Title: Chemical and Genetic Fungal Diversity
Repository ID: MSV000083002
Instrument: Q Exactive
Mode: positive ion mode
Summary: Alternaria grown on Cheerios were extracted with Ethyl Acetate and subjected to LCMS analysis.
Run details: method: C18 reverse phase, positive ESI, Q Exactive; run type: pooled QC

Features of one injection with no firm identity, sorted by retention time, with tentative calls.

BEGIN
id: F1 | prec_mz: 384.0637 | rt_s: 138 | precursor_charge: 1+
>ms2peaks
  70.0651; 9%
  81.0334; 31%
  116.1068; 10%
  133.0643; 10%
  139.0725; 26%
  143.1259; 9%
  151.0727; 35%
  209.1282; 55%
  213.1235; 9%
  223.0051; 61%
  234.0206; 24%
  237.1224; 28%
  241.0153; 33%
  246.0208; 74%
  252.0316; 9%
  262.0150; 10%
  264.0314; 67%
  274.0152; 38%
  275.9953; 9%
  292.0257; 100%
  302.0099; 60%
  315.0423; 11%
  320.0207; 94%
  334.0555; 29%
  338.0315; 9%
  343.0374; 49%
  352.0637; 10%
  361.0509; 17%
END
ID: Fragments with one fitting formula: 116.1068 C6H14NO+, 81.0334 C5H5O+, 70.0651 C4H8N+.

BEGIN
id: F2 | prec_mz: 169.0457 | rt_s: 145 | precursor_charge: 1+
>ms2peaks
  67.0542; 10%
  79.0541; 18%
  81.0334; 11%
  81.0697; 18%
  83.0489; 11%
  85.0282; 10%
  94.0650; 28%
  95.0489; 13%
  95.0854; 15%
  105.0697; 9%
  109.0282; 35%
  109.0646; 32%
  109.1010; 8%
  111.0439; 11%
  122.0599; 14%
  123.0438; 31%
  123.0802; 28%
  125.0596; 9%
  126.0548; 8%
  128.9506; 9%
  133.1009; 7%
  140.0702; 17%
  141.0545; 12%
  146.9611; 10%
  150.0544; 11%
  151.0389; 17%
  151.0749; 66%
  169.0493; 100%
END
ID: Fragments with one fitting formula: 85.0282 C4H5O2+, 83.0489 C5H7O+, 67.0542 C5H7+.

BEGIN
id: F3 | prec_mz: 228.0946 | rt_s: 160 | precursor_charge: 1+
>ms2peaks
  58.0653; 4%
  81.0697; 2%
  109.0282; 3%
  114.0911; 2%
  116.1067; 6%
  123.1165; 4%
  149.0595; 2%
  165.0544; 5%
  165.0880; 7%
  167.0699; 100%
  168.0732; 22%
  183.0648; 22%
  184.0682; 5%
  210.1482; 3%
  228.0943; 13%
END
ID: Ion C11H15O5+, likely [M+H]+ of C11H14O5; structure open. The selected precursor is its M+1 isotope peak. Estimated probability 0.86.
